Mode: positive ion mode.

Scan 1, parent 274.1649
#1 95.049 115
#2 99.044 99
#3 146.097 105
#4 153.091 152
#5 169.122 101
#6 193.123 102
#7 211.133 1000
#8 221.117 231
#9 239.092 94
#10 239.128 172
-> Precursor loses H2O + NH3 to 239.128. Assigned ions: 221.117 C13H17O3+, 211.133 C12H19O3+. Ion C13H24NO5+, likely [M+NH4]+ of C13H20O5; structure open. It comes off at 717 s.

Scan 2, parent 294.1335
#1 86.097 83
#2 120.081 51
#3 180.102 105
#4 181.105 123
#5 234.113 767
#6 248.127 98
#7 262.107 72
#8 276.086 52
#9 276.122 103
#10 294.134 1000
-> Precursor loses CH2O2 to 248.127, C2H4O2 to 234.113. Main product ions: 262.107 C14H16NO4+, 248.127 C14H18NO3+, 234.113 C13H16NO3+, 180.102 C10H14NO2+, 120.081 C8H10N+, 86.097 C5H12N+. Ion C15H20NO5+, likely [M+H]+ of C15H19NO5; structure open. It comes off at 737 s.

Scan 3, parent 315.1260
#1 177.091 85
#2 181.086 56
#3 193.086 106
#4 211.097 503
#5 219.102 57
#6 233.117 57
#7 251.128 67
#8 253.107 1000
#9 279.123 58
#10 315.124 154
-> Likely calcium adduct ion: CaC17H23O3+. It comes off at 744 s.

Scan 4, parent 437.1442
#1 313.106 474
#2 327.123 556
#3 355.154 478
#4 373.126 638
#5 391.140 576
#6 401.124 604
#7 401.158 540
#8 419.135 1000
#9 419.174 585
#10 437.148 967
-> Precursor loses 2 H2O to 401.124, CH2O2 to 391.140. No confident formula. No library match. It comes off at 746 s.

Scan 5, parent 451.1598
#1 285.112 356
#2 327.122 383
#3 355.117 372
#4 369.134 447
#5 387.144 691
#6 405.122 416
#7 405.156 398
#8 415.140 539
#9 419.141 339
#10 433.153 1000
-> Precursor loses 2 H2O to 415.140, CH2O2 + H2O to 387.144. No confident formula. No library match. It comes off at 747 s.

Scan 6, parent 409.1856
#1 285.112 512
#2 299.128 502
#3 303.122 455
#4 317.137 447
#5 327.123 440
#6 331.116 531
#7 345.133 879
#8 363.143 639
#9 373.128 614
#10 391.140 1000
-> Precursor loses C2H6O to 363.143. Main product ions: 345.133 C19H21O6+, 299.128 C18H19O4+. Ion C21H29O8+, likely [M+H]+ of C21H28O8; structure open. It comes off at 751 s.

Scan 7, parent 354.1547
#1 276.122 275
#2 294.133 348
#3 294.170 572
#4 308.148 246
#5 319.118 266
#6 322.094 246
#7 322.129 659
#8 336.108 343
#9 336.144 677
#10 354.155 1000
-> Precursor loses H2O to 336.144, CH4O to 322.129, H2O + NH3 to 319.118, C2H4O2 to 294.133. Fragments: 336.144 C17H22NO6+, 322.129 C16H20NO6+. Ion C17H24NO7+, likely [M+H]+ of C17H23NO7; structure open. It comes off at 753 s.

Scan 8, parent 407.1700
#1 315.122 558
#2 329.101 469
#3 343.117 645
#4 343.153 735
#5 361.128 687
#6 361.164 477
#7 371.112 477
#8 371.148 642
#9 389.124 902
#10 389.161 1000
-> Precursor loses H2O to 389.161, 2 H2O to 371.148, C2H6O to 361.128, CH2O2 + H2O to 343.153. No confident formula. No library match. It comes off at 760 s.

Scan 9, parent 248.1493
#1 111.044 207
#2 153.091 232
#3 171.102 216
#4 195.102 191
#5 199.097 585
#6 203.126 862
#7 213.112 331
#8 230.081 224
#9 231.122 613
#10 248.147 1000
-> Precursor loses NH3 to 231.122, H2O + NH3 to 213.112. Low-mass fragments fit 171.102 C9H15O3+. No confident formula. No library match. It comes off at 761 s.

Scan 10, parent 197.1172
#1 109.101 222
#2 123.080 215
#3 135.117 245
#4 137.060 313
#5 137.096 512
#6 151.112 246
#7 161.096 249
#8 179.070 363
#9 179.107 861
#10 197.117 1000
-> Precursor loses H2O to 179.107, 2 H2O to 161.096, CH2O2 to 151.112, C2H4O2 to 137.096. Main product ions: 179.107 C11H15O2+, 137.096 C9H13O+. Tentatively Loliolide, CC1(C)CC(O)CC2(C)OC(=O)C=C12 or a related isomer (C11H16O3, [M+H]+). It comes off at 767 s.
Ranked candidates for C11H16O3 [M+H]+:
Loliolide, CC1(C)CC(O)CC2(C)OC(=O)C=C12 (0.47)
something else (0.53)

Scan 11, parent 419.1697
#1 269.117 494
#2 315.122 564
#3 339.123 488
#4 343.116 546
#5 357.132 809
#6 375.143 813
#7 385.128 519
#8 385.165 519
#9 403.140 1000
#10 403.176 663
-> No confident formula. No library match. It comes off at 784 s.

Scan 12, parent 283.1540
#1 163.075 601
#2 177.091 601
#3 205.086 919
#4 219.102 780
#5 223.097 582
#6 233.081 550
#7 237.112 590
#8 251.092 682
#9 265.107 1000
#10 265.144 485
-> Precursor loses H2O to 265.144, C2H6O to 237.112. Assigned ions: 237.112 C13H17O4+, 223.097 C12H15O4+, 219.102 C13H15O3+, 205.086 C12H13O3+, 177.091 C11H13O2+, 163.075 C10H11O2+. Ion C15H23O5+, likely [M+H]+ of C15H22O5; structure open. It comes off at 787 s.

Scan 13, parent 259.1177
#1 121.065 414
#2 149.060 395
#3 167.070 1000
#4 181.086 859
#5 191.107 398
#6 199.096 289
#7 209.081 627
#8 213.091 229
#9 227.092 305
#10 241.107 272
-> Precursor loses H2O to 241.107, CH4O to 227.092, C2H4O2 to 199.096. Ion C12H19O6+, likely [M+H]+ of C12H18O6; structure open. This scan alone may not settle the call. It comes off at 798 s.

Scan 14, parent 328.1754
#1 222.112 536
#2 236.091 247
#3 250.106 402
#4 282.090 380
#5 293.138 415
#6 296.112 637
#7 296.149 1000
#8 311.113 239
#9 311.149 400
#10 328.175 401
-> Precursor loses NH3 to 311.149, CH4O to 296.149, H2O + NH3 to 293.138. Tentative composition C16H26NO6+. It comes off at 801 s.

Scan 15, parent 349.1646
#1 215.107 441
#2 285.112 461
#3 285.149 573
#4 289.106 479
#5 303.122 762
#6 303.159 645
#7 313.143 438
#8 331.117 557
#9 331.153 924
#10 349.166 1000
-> Precursor loses H2O to 331.153, CH2O2 to 303.159, C2H6O to 303.122, CH2O2 + H2O to 285.149. Fragment formulas: 303.159 C18H23O4+, 303.122 C17H19O5+, 285.149 C18H21O3+. The ion is C19H25O6+. It comes off at 808 s.

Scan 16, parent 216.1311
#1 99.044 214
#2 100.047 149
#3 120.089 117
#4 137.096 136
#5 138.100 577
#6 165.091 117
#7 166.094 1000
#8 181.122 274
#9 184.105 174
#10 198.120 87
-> Precursor loses CH4O to 184.105. The ion is C11H19O4+. The selected precursor is its M+1 isotope peak. It comes off at 810 s.

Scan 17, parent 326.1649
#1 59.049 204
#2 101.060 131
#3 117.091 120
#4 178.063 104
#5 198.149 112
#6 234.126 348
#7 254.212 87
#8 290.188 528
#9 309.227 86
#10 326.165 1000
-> Likely calcium adduct ion: CaC15H28NO4+. It comes off at 815 s.

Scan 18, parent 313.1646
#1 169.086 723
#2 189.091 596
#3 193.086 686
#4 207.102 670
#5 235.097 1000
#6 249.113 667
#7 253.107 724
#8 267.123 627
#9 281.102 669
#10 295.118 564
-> Precursor loses C2H6O to 267.123. Assigned ions: 253.107 C13H17O5+, 235.097 C13H15O4+. Ion C16H25O6+, likely [M+H]+ of C16H24O6; structure open. It comes off at 827 s.

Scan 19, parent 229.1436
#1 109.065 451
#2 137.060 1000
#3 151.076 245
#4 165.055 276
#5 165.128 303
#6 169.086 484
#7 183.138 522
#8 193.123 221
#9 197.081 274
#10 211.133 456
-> Precursor loses H2O to 211.133, 2 H2O to 193.123, CH2O2 to 183.138, CH2O2 + H2O to 165.128. Fragments: 211.133 C12H19O3+, 183.138 C11H19O2+, 169.086 C9H13O3+, 109.065 C7H9O+. Ion C12H21O4+, likely [M+H]+ of C12H20O4; structure open. It comes off at 832 s.

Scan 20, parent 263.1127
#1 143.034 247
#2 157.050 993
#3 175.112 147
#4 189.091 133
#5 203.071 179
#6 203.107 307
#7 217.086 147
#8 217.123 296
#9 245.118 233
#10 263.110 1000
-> Low-mass fragments fit 157.050 C7H9O4+, 143.034 C6H7O4+. No confident formula. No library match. It comes off at 833 s.

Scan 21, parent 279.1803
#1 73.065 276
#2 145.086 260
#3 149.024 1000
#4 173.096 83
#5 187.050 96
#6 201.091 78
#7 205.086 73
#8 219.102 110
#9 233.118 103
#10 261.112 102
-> Fragments: 145.086 C7H13O3+, 73.065 C4H9O+. Tentative composition C13H27O6+. It comes off at 842 s.

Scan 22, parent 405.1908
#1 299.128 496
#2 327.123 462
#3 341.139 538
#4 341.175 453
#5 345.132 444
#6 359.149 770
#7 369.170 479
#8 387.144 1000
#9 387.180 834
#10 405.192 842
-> Precursor loses H2O to 387.180, 2 H2O to 369.170, C2H6O to 359.149, CH2O2 + H2O to 341.175. Main product ions: 387.180 C22H27O6+, 359.149 C20H23O6+. Ion C22H29O7+, likely [M+H]+ of C22H28O7; structure open. It comes off at 863 s.

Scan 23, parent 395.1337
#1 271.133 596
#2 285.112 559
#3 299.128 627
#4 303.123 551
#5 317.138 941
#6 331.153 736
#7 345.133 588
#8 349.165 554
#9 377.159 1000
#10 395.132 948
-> Main product ions: 317.138 C18H21O5+, 299.128 C18H19O4+, 285.112 C17H17O4+, 271.133 C17H19O3+. Ion C19H23O9+, likely [M+H]+ of C19H22O9; structure open. It comes off at 863 s.

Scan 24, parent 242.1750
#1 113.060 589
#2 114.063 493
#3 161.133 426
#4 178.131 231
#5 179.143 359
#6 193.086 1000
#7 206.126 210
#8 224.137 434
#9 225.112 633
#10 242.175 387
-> Assigned ions: 161.133 C12H17+, 113.060 C6H9O2+. Tentative composition C13H24NO3+. It comes off at 870 s.

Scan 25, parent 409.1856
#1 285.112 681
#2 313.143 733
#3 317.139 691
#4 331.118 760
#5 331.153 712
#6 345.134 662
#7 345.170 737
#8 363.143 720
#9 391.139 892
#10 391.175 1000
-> Precursor loses H2O to 391.175, CH2O2 + H2O to 345.170. Fragments: 391.175 C21H27O7+, 345.170 C20H25O5+, 331.118 C18H19O6+. Ion C21H29O8+, likely [M+H]+ of C21H28O8; structure open. It comes off at 872 s.

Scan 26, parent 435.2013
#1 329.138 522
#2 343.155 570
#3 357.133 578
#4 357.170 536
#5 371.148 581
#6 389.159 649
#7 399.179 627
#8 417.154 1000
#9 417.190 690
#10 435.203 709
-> Precursor loses H2O to 417.190, 2 H2O to 399.179, C2H6O to 389.159. Main product ions: 417.190 C23H29O7+, 389.159 C21H25O7+. Ion C23H31O8+, likely [M+H]+ of C23H30O8; structure open. It comes off at 876 s.

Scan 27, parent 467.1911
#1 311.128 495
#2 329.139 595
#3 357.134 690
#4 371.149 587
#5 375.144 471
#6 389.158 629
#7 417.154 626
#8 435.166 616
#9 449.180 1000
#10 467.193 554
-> Precursor loses H2O to 449.180, CH4O to 435.166. Fragment formulas: 449.180 C23H29O9+, 357.134 C20H21O6+. Ion C23H31O10+, likely [M+H]+ of C23H30O10; structure open. It comes off at 906 s.

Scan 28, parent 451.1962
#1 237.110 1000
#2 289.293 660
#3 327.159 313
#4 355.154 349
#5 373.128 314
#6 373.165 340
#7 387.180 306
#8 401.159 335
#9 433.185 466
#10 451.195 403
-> Precursor loses H2O to 433.185, CH2O2 + H2O to 387.180. Main product ions: 433.185 C23H29O8+, 401.159 C22H25O7+, 373.165 C21H25O6+, 373.128 C20H21O7+, 355.154 C21H23O5+, 327.159 C20H23O4+. Ion C23H31O9+, likely [M+H]+ of C23H30O9; structure open. It comes off at 910 s.

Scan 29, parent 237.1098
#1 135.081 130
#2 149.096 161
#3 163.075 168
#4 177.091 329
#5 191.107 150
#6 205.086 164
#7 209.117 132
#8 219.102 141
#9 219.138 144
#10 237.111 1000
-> Ion C11H18NaO4+, likely [M+Na]+ of C11H18O4; structure open. Another ion of the same compound would help confirm this. It comes off at 912 s.

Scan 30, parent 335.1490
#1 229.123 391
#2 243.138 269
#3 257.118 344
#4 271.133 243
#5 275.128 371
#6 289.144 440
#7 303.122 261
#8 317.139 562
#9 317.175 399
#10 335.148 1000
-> Precursor loses H2O to 317.139, CH4O to 303.122, CH2O2 to 289.144, C2H4O2 to 275.128. Fragment formulas: 317.139 C18H21O5+, 289.144 C17H21O4+, 229.123 C15H17O2+. Ion C18H23O6+, likely [M+H]+ of C18H22O6; structure open. It comes off at 925 s.

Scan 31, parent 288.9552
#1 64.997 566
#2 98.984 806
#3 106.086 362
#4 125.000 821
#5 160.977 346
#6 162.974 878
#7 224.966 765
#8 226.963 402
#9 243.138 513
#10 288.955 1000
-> No confident formula. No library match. It comes off at 953 s.

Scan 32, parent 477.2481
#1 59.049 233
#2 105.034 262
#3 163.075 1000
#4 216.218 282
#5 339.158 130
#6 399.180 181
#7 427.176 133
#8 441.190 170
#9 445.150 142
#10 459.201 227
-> Assigned ions: 163.075 C10H11O2+, 105.034 C7H5O+. Tentative composition C26H37O8+. It comes off at 966 s.

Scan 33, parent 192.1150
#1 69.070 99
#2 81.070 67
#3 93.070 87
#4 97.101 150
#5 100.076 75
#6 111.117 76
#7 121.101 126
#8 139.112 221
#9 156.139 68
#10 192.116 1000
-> Precursor loses HCl to 156.139. Low-mass fragments fit 139.112 C9H15O+, 121.101 C9H13+, 97.101 C7H13+, 93.070 C7H9+, 69.070 C5H9+. No confident formula. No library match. It comes off at 969 s.

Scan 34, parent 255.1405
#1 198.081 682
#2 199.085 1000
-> Tentative composition C14H21O4+. The selected precursor is its M+2 isotope peak. It comes off at 976 s.

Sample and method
Listed for the study as a whole: Synechococcus, environmental samples
Instrument: Q Exactive HF
Preparation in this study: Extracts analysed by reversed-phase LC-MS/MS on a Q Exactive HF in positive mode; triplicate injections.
Material: marine dissolved organic matter
Method: positive mode LC-MS/MS, Q Exactive HF
Dataset: DOM Interlab-LCMS 2021 - Lab24
Keywords: InterLab Study, DOM
